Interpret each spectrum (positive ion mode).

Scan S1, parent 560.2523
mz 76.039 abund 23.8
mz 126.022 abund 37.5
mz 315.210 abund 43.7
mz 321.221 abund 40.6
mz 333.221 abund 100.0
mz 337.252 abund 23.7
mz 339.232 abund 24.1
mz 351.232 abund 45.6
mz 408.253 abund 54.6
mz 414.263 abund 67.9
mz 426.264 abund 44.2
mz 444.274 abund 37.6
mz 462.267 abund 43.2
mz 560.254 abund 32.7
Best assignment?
Small ions: 76.039 C2H6NO2+. Observed at 535 s.

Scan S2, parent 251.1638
mz 105.070 abund 24.2 <C8H9+ (C7H14O3 lost)>
mz 133.101 abund 21.4 <C10H13+ (C5H10O3 lost)>
mz 147.080 abund 24.9 <C10H11O+ (C5H12O2 lost)>
mz 165.091 abund 62.1 <C10H13O2+ (C5H10O lost)>
mz 167.070 abund 20.3 <C9H11O3+ (C6H12 lost)>
mz 169.101 abund 20.4 <C13H13+ (C2H10O3 lost)>
mz 187.111 abund 39.4 <C13H15O+ (C2H8O2 lost)>
mz 191.107 abund 30.6 <C12H15O2+ (C3H8O lost)>
mz 205.122 abund 34.9 <C13H17O2+ (C2H6O lost)>
mz 215.107 abund 28.2
mz 223.132 abund 35.9 <C13H19O3+ (C2H4 lost)>
mz 233.117 abund 100.0
mz 233.153 abund 66.9 <C15H21O2+ (H2O lost)>
mz 251.163 abund 45.1 <precursor>
Best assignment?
Composition C15H23O3+; not identified further. (p = 0.99). Observed at 537 s.

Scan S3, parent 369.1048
mz 83.086 abund 2.1 <C6H11+>
mz 92.079 abund 3.5
mz 95.085 abund 3.1 <C7H11+>
mz 109.102 abund 2.7 <C8H13+>
mz 133.101 abund 2.3 <C10H13+>
mz 135.117 abund 3.5 <C10H15+>
mz 147.117 abund 6.1 <C11H15+>
mz 161.132 abund 2.5
mz 175.149 abund 1.8
mz 193.122 abund 2.7
mz 253.194 abund 2.0
mz 325.116 abund 6.8 <C16H18N2NaO4+ (CO2 lost)>
mz 351.151 abund 2.4
mz 369.106 abund 100.0 <precursor>
Best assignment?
C17H18N2NaO6+; most likely C17H18N2O6 as [M+Na]+. No structure assigned. Another ion of the same compound would help confirm this. (p = 0.79). Observed at 538 s.

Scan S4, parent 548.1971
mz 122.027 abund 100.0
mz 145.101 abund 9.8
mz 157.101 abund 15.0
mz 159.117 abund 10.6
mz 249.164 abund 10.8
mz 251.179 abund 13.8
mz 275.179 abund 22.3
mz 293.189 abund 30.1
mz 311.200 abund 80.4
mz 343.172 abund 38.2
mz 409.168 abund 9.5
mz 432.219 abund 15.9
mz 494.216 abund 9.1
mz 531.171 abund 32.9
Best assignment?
Losses from the precursor: NH3 to 531.171. Small ions: 159.117 C12H15+, 157.101 C12H13+, 145.101 C11H13+. Ranked ion formulas (unconfirmed): C27H35ClN3O5S+ (90% of fragment height). Observed at 539 s.

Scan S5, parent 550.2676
mz 93.070 abund 23.6 <C7H9+>
mz 109.065 abund 26.1 <C7H9O+>
mz 122.027 abund 79.4 <C3H8NO2S+>
mz 124.023 abund 28.3
mz 131.086 abund 22.1 <C10H11+>
mz 145.101 abund 20.0 <C11H13+>
mz 293.189 abund 23.2 <C21H25O+>
mz 311.200 abund 51.8
mz 357.205 abund 25.9 <C22H29O4+ (C3H15NO6S lost)>
mz 496.236 abund 29.4 <C25H38NO7S+ (3 H2O lost)>
mz 514.247 abund 100.0 <C25H40NO8S+ (2 H2O lost)>
mz 532.256 abund 99.3 <C25H42NO9S+ (H2O lost)>
mz 533.168 abund 28.3
mz 550.268 abund 35.9 <precursor>
What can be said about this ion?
Best ion formula, uncertain: C25H44NO10S+. (p = 0.69). Observed at 540 s.

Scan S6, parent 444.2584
mz 60.081 abund 3.2 <C3H10N+>
mz 85.028 abund 1.5 <C4H5O2+>
mz 144.102 abund 1.7 <C7H14NO2+>
mz 177.091 abund 1.1 <C11H13O2+>
mz 205.122 abund 1.3 <C13H17O2+>
mz 219.138 abund 2.2 <C14H19O2+>
mz 221.117 abund 2.9 <C13H17O3+>
mz 229.122 abund 1.8 <C15H17O2+>
mz 237.148 abund 1.6 <C14H21O3+>
mz 247.132 abund 10.8
mz 265.143 abund 15.5 <C15H21O4+ (C7H17NO4 lost)>
mz 331.154 abund 1.4 <C19H23O5+ (C3H15NO3 lost)>
mz 367.175 abund 2.0 <C19H27O7+ (C3H11NO lost)>
mz 444.259 abund 100.0 <precursor>
What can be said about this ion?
Best ion formula, uncertain: C22H38NO8+. (p = 0.76). Observed at 540 s.

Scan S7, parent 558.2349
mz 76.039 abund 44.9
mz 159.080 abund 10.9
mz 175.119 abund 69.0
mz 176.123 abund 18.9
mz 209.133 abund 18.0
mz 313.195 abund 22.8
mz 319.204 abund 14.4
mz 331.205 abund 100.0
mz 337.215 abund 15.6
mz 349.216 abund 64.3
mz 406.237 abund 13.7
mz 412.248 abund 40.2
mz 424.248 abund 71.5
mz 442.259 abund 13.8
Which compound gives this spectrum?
Small ions: 76.039 C2H6NO2+. Observed at 540 s.

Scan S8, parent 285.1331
mz 93.070 abund 19.8 <C7H9+ (C7H12O6 lost)>
mz 109.101 abund 100.0 <C8H13+ (C6H8O6 lost)>
mz 133.065 abund 43.1 <C9H9O+ (C5H12O5 lost)>
mz 139.075 abund 19.5 <C8H11O2+ (C6H10O4 lost)>
mz 199.111 abund 23.4
mz 203.107 abund 38.6 <C13H15O2+ (CH6O4 lost)>
mz 221.116 abund 38.9
mz 225.128 abund 24.4
mz 231.101 abund 45.4 <C14H15O3+ (3 H2O lost)>
mz 239.180 abund 20.0
mz 243.137 abund 20.7
mz 249.110 abund 47.5
mz 267.122 abund 24.9 <C14H19O5+ (H2O lost)>
mz 267.174 abund 44.1
Best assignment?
Best ion formula, uncertain: C14H21O6+. (p = 0.88). Observed at 540 s.

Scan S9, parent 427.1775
mz 183.117 abund 6.3 <C14H15+>
mz 201.127 abund 8.6 <C14H17O+>
mz 209.132 abund 5.7 <C16H17+>
mz 215.143 abund 5.0 <C15H19O+>
mz 239.179 abund 6.5 <C18H23+ (C3H8O7S lost)>
mz 251.180 abund 5.1 <C19H23+ (C2H8O7S lost)>
mz 265.195 abund 21.4 <C20H25+ (CH6O7S lost)>
mz 269.190 abund 7.0 <C19H25O+ (C2H6O6S lost)>
mz 283.205 abund 100.0 <C20H27O+ (CH4O6S lost)>
mz 301.216 abund 8.3 <C20H29O2+ (CH2O5S lost)>
mz 311.200 abund 10.5
mz 329.211 abund 71.8 <C21H29O3+ (H2O4S lost)>
mz 391.212 abund 5.2
mz 427.177 abund 9.3 <precursor>
Identity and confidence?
Best ion formula, uncertain: C21H31O7S+. Another ion of the same compound would help confirm this. (p = 0.86). Observed at 541 s.

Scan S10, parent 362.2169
mz 60.081 abund 10.1 <C3H10N+>
mz 85.028 abund 23.6 <C4H5O2+>
mz 119.085 abund 4.8 <C9H11+>
mz 137.096 abund 8.2 <C9H13O+>
mz 144.102 abund 2.3 <C7H14NO2+>
mz 145.049 abund 6.4 <C6H9O4+>
mz 147.081 abund 2.2 <C10H11O+>
mz 155.107 abund 3.2 <C9H15O2+>
mz 165.091 abund 10.7 <C10H13O2+ (C7H19NO5 lost)>
mz 183.102 abund 5.8 <C10H15O3+ (C7H17NO4 lost)>
mz 201.112 abund 4.9 <C10H17O4+ (C7H15NO3 lost)>
mz 267.122 abund 6.7 <C14H19O5+ (C3H13NO2 lost)>
mz 285.133 abund 6.9 <C14H21O6+ (C3H11NO lost)>
mz 362.216 abund 100.0 <precursor>
What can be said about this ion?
A weak lead: CAR 10:1;O3, C17H31NO7, [M+H]+. (p = 0.51). Observed at 541 s.

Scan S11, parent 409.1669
mz 119.086 abund 2.9
mz 121.065 abund 5.9 <C8H9O+>
mz 131.086 abund 3.3
mz 145.101 abund 3.7
mz 157.101 abund 4.5 <C12H13+>
mz 159.117 abund 3.2
mz 251.180 abund 3.2
mz 253.158 abund 4.1 <C18H21O+ (C3H8O5S lost)>
mz 265.194 abund 5.3 <C20H25+ (CH4O6S lost)>
mz 275.180 abund 3.6
mz 293.190 abund 11.1
mz 311.200 abund 22.2 <C21H27O2+ (H2O4S lost)>
mz 329.211 abund 100.0 <C21H29O3+ (SO3 lost)>
mz 409.169 abund 34.0 <precursor>
What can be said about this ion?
Best ion formula, uncertain: C21H29O6S+. (p = 0.53). Observed at 542 s.

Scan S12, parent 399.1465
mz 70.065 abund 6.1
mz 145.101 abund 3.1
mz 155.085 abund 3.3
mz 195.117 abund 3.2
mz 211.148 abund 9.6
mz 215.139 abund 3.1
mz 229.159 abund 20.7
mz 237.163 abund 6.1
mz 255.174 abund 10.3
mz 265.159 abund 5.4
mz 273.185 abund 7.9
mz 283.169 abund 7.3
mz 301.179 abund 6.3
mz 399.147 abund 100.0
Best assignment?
Small ions: 145.101 C11H13+, 70.065 C4H8N+. Ranked ion formulas (unconfirmed): C22H24ClN2O3+ (84% of fragment height). Observed at 543 s.

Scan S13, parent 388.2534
mz 89.060 abund 100.0 <C4H9O2+ from *CCOCCO>
mz 116.071 abund 4.9
mz 132.011 abund 5.0
mz 133.086 abund 90.3 <C6H13O3+ from *CCOCCOCCO>
mz 177.112 abund 30.6 <C8H17O4+ from *CCOCCOCCOCCO>
mz 191.107 abund 4.8 <C12H15O2+ (C4H23NO7 lost)>
mz 203.107 abund 4.0
mz 209.117 abund 14.9 <C12H17O3+ (C4H21NO6 lost)>
mz 231.101 abund 5.6
mz 272.095 abund 24.7
mz 283.175 abund 5.7 <C12H27O7+ from *OCCOCCOCCOCCOCCOCCO>
mz 327.201 abund 4.1 <C14H31O8+ from *OCCOCCOCCOCCOCCOCCOCCO>
mz 370.133 abund 3.7
mz 371.227 abund 33.9 <C16H35O9+ (NH3 lost)>
Best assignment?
[M+NH4]+ of C16H34O9, probably Octaethylene glycol, OCCOCCOCCOCCOCCOCCOCCOCCO. Likely class: Organooxygen compounds. (p = 0.87). Observed at 543 s.
Chance of each structure for C16H34O9 [M+NH4]+: 87% Octaethylene glycol, OCCOCCOCCOCCOCCOCCOCCOCCO; 13% something else

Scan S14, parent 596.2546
mz 85.065 abund 5.2 <C5H9O+>
mz 126.022 abund 41.5 <C2H8NO3S+>
mz 199.149 abund 5.1 <C15H19+>
mz 208.064 abund 9.5 <C7H14NO4S+>
mz 209.132 abund 13.6 <C16H17+>
mz 227.143 abund 17.6 <C16H19O+>
mz 227.179 abund 5.6 <C17H23+>
mz 319.241 abund 36.4 <C24H31+>
mz 337.252 abund 79.1 <C24H33O+>
mz 353.248 abund 5.6 <C24H33O2+>
mz 450.267 abund 23.7 <C25H40NO4S+ (CH6O6S lost)>
mz 462.267 abund 100.0
mz 480.276 abund 10.8
mz 498.285 abund 5.2
Identity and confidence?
Composition C26H46NO10S2+; not identified further. (p = 0.96). Observed at 543 s.

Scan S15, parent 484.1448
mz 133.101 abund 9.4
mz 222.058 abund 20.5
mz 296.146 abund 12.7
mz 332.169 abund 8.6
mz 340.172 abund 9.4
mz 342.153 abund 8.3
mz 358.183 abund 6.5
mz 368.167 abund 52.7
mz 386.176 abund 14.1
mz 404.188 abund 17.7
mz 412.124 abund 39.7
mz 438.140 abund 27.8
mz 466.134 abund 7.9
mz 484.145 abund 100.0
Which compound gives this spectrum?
Losses from the precursor: H2O to 466.134, CH2O2 to 438.140, SO3 to 404.188. Small ions: 133.101 C10H13+. Observed at 544 s.

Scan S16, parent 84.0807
mz 52.963 abund 11.1
mz 56.050 abund 100.0 <C3H6N+ (C2H4 lost)>
mz 84.081 abund 38.5 <precursor>
Annotation?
Composition C5H10N+; not identified further. A better scan would help confirm this. (p = 0.98). Observed at 544 s.
Chance of each structure for C5H9N [M+H]+: 11% Pentanenitrile, CCCCC#N; 4% 2-Methylbutyronitrile, CCC(C)C#N; 85% something else

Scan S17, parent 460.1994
mz 60.045 abund 43.4 <C2H6NO+>
mz 76.039 abund 5.8 <C2H6NO2+>
mz 126.022 abund 6.1 <C2H8NO3S+>
mz 175.119 abund 9.3
mz 285.185 abund 7.3 <C19H25O2+ (C2H9NO6S lost)>
mz 297.184 abund 8.7 <C20H25O2+ (CH9NO6S lost)>
mz 303.195 abund 6.3 <C19H27O3+ (C2H7NO5S lost)>
mz 315.195 abund 11.6 <C20H27O3+ (CH7NO5S lost)>
mz 333.205 abund 13.2 <C20H29O4+ (CH5NO4S lost)>
mz 335.237 abund 7.3
mz 351.216 abund 17.7 <C20H31O5+ (CH3NO3S lost)>
mz 362.232 abund 20.5 <C21H32NO4+ (H2O4S lost)>
mz 380.243 abund 100.0 <C21H34NO5+ (SO3 lost)>
mz 460.193 abund 8.0
Identity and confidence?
Best ion formula, uncertain: C21H34NO8S+. (p = 0.55). Observed at 545 s.

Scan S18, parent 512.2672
mz 126.022 abund 73.9 <C2H8NO3S+>
mz 208.064 abund 19.6 <C7H14NO4S+>
mz 227.143 abund 11.7 <C16H19O+>
mz 303.210 abund 16.4 <C23H27+>
mz 315.212 abund 26.5 <C24H27+ (C2H15NO7S lost)>
mz 321.221 abund 43.6 <C23H29O+ (C3H13NO6S lost)>
mz 333.221 abund 100.0 <C24H29O+ (C2H13NO6S lost)>
mz 351.231 abund 75.2 <C24H31O2+ (C2H11NO5S lost)>
mz 369.241 abund 11.9 <C24H33O3+ (C2H9NO4S lost)>
mz 446.235 abund 53.6 <C25H36NO4S+ (CH6O3 lost)>
mz 458.237 abund 63.4 <C26H36NO4S+ (3 H2O lost)>
mz 464.247 abund 31.2 <C25H38NO5S+ (CH4O2 lost)>
mz 476.248 abund 56.7 <C26H38NO5S+ (2 H2O lost)>
mz 494.261 abund 32.0
What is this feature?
C26H42NO7S+; most likely C26H41NO7S as [M+H]+. No structure assigned. (p = 0.70). Observed at 545 s.

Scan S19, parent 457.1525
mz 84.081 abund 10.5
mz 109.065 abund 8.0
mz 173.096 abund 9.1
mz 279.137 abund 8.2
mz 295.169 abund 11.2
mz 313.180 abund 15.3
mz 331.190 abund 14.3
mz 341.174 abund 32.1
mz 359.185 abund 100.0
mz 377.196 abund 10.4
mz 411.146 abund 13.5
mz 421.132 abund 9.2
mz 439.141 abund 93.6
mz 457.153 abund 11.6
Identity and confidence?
Losses from the precursor: H2O to 439.141, CH2O2 to 411.146, SO3 to 377.196. Small ions: 109.065 C7H9O+, 84.081 C5H10N+. Observed at 545 s.

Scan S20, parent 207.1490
mz 58.065 abund 100.0 <C3H8N+ (C9H11NO lost)>
mz 122.097 abund 2.3
mz 147.081 abund 4.5 <C10H11O+ (C2H8N2 lost)>
mz 161.096 abund 4.7 <C11H13O+ (CH6N2 lost)>
mz 189.091 abund 4.2
mz 207.150 abund 14.0 <precursor>
What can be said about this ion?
Tentatively Norlidocaine, CCNCC(=O)Nc1c(C)cccc1C (C12H18N2O, [M+H]+). (p = 0.58). Observed at 546 s.
Chance of each structure for C12H18N2O [M+H]+: 58% Norlidocaine, CCNCC(=O)Nc1c(C)cccc1C; 42% something else

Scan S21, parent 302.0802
mz 81.034 abund 3.4
mz 97.076 abund 3.8
mz 100.099 abund 19.3
mz 101.034 abund 2.8
mz 125.023 abund 65.8 <C6H5O3+ from *Cc1ccc(C(=O)O)o1>
mz 128.082 abund 7.9 <C5H10N3O+ (C6H6O4S lost)>
mz 131.064 abund 100.0 <C5H11N2S+ (C6H5NO5 lost)>
mz 132.089 abund 3.4
mz 160.054 abund 2.5
mz 185.027 abund 10.4 <C8H9O3S+ from *CCSCc1ccc(C(=O)O)o1>
mz 202.053 abund 5.5 <C8H12NO3S+ from *NCCSCc1ccc(C(=O)O)o1>
mz 256.087 abund 6.2
mz 285.077 abund 9.7
mz 302.080 abund 28.1 <precursor>
What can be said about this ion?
[M+H]+ of C11H15N3O5S, probably CNC(=C[N+](=O)[O-])NCCSCc1ccc(C(=O)O)o1. Likely class: Furans. (p = 0.76). Observed at 547 s.
Chance of each structure for C11H15N3O5S [M+H]+: 76% CNC(=C[N+](=O)[O-])NCCSCc1ccc(C(=O)O)o1; 24% something else

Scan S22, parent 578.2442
mz 126.022 abund 45.7 <C2H8NO3S+>
mz 159.117 abund 7.8 <C12H15+>
mz 161.132 abund 8.1 <C12H17+>
mz 199.148 abund 6.3 <C15H19+>
mz 208.063 abund 11.7 <C7H14NO4S+>
mz 209.132 abund 9.7 <C16H17+>
mz 213.164 abund 6.9 <C16H21+>
mz 227.143 abund 12.0 <C16H19O+>
mz 227.178 abund 5.3
mz 319.242 abund 35.8 <C24H31+>
mz 337.252 abund 69.3 <C24H33O+>
mz 450.267 abund 17.1 <C25H40NO4S+ (CH4O5S lost)>
mz 462.267 abund 100.0
mz 480.282 abund 11.0
Annotation?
Composition C26H44NO9S2+; not identified further. Likely class: Steroids and steroid derivatives. (p = 1.00). Observed at 548 s.

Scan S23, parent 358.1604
mz 84.044 abund 9.7 <C4H6NO+>
mz 86.096 abund 100.0 <C5H12N+>
mz 88.039 abund 6.9 <C3H6NO2+>
mz 132.102 abund 73.9 <C6H14NO2+>
mz 159.117 abund 4.1 <C12H15+ (C3H9N3O7 lost)>
mz 181.061 abund 13.6 <C8H9N2O3+ (C7H15NO4 lost)>
mz 199.071 abund 10.6 <C8H11N2O4+ (C7H13NO3 lost)>
mz 201.125 abund 6.2
mz 209.055 abund 17.8 <C9H9N2O4+ (C6H15NO3 lost)>
mz 219.138 abund 5.6 <C14H19O2+ (CH5N3O5 lost)>
mz 227.066 abund 31.2 <C9H11N2O5+ (C6H13NO2 lost)>
mz 247.129 abund 10.6 <C10H19N2O5+ (C5H5NO2 lost)>
mz 294.144 abund 9.1 <C14H20N3O4+ (CH2O2 + H2O lost)>
mz 358.165 abund 5.2
Which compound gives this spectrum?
C15H24N3O7+; most likely C15H23N3O7 as [M+H]+. No structure assigned. (p = 0.74). Observed at 548 s.

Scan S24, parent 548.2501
mz 109.065 abund 21.8 <C7H9O+>
mz 122.027 abund 42.8 <C3H8NO2S+>
mz 126.022 abund 73.4 <C2H8NO3S+>
mz 208.064 abund 46.7 <C7H14NO4S+>
mz 333.221 abund 66.2 <C24H29O+>
mz 351.232 abund 100.0 <C24H31O2+ (CH11NO8S lost)>
mz 369.242 abund 33.9 <C24H33O3+ (CH9NO7S lost)>
mz 458.239 abund 27.4 <C22H36NO9+ (C3H6OS lost)>
mz 476.250 abund 64.6 <C22H38NO10+ (C3H4S lost)>
mz 494.264 abund 60.1
mz 512.231 abund 30.1 <C25H38NO8S+ (2 H2O lost)>
mz 512.267 abund 35.1
mz 530.237 abund 39.3
mz 548.249 abund 24.6 <precursor>
Best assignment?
Best ion formula, uncertain: C25H42NO10S+. A better scan would help confirm this. (p = 0.71). Observed at 549 s.

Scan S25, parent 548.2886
mz 109.065 abund 23.6 <C7H9O+>
mz 122.027 abund 34.9 <C3H8NO2S+>
mz 126.022 abund 66.7 <C2H8NO3S+>
mz 135.081 abund 16.2 <C9H11O+>
mz 208.064 abund 38.2 <C7H14NO4S+>
mz 333.221 abund 71.3 <C24H29O+>
mz 351.232 abund 100.0 <C24H31O2+ (C2H15NO7S lost)>
mz 369.241 abund 33.3 <C24H33O3+ (C2H13NO6S lost)>
mz 458.239 abund 30.5 <C22H36NO9+ (C4H10S lost)>
mz 476.252 abund 51.6
mz 494.265 abund 62.3
mz 512.232 abund 26.2
mz 512.266 abund 31.4 <C26H42NO7S+ (2 H2O lost)>
mz 530.236 abund 37.6
Best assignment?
C26H46NO9S+; most likely C26H45NO9S as [M+H]+. No structure assigned. Likely class: Steroids and steroid derivatives. (p = 0.85). Observed at 549 s.

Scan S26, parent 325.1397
mz 69.033 abund 5.3 <C4H5O+>
mz 71.049 abund 2.9
mz 81.034 abund 11.0 <C5H5O+>
mz 99.044 abund 7.9 <C5H7O2+>
mz 117.055 abund 2.4
mz 175.087 abund 5.1 <C10H11N2O+ (C5H10O5 lost)>
mz 191.081 abund 100.0 <C10H11N2O2+ from *n1c(=O)c(=O)[nH]c2cc(C)c(C)cc21>
mz 199.018 abund 4.1
mz 289.118 abund 3.3
mz 307.129 abund 64.3 <C15H19N2O5+ (H2O lost)>
mz 325.140 abund 41.0 <precursor>
What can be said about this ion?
[M+H]+ of C15H20N2O6, probably Quinoxalinedione + 2Methyl +, Cc1cc2[nH]c(=O)c(=O)n(CC(O)C(O)C(O)CO)c2cc1C. (p = 0.84). Observed at 550 s.
Chance of each structure for C15H20N2O6 [M+H]+: 84% Quinoxalinedione + 2Methyl +, Cc1cc2[nH]c(=O)c(=O)n(CC(O)C(O)C(O)CO)c2cc1C; 16% something else

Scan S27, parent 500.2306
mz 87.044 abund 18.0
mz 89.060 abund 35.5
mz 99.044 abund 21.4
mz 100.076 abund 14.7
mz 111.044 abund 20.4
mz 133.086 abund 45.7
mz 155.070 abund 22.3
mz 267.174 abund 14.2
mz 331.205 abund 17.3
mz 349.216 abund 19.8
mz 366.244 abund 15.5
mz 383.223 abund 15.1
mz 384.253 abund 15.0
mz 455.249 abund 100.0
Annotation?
Small ions: 155.070 C8H11O3+, 133.086 C6H13O3+, 111.044 C6H7O2+, 100.076 C5H10NO+, 99.044 C5H7O2+, 89.060 C4H9O2+, 87.044 C4H7O2+. Observed at 550 s.

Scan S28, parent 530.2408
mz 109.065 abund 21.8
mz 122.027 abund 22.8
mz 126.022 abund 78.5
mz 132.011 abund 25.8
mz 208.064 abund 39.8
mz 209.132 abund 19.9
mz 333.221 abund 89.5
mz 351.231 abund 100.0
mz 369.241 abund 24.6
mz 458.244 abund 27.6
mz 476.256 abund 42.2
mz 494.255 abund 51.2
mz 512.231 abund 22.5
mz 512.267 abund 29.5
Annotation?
Losses from the precursor: H2O to 512.231. Small ions: 109.065 C7H9O+. Ranked ion formulas (unconfirmed): C25H40NO9S+ (78% of fragment height). Observed at 551 s.

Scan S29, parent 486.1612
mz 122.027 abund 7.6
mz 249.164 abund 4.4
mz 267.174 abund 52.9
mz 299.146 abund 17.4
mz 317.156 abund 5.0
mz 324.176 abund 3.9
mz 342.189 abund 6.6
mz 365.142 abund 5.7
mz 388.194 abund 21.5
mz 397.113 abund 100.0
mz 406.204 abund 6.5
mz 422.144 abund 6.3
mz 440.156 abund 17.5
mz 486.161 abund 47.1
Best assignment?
Losses from the precursor: CH2O2 to 440.156. Ranked ion formulas (unconfirmed): C22H32NO7S2+ (92% of fragment height). Observed at 551 s.

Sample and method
Source: Homo sapiens
This injection: method: LC-MS/MS positive, data-dependent MS2 setting IE0; material: meconium
Title: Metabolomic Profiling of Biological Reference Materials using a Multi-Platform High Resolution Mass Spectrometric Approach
